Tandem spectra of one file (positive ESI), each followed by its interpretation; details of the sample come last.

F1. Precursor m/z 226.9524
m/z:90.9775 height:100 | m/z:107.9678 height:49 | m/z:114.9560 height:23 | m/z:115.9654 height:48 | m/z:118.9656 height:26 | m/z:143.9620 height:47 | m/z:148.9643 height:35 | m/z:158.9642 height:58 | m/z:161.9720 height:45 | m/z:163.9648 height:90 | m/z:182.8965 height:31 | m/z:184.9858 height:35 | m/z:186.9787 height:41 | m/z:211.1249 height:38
Reads as inorganic or metal-containing ion. This scan alone may not settle the call. RT 588 s.

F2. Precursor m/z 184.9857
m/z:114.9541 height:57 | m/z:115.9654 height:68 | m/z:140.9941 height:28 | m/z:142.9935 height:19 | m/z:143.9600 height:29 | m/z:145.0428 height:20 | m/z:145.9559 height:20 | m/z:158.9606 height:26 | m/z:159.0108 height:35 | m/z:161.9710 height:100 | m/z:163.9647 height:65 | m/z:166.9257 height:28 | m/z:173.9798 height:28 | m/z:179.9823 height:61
Reads as inorganic or metal-containing ion. RT 587 s.

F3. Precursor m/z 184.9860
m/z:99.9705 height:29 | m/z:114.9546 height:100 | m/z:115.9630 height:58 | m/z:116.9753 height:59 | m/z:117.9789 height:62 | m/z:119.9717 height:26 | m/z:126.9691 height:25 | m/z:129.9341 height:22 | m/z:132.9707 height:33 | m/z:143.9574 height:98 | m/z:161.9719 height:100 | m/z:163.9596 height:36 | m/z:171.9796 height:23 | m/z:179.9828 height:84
Reads as inorganic or metal-containing ion. This scan alone may not settle the call. RT 588 s.

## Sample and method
Organism listed for the study: Homo sapiens
Instrument: maXis
Method: UPLC-Q-TOF maXis positive mode
Material: personal beauty product
Dataset: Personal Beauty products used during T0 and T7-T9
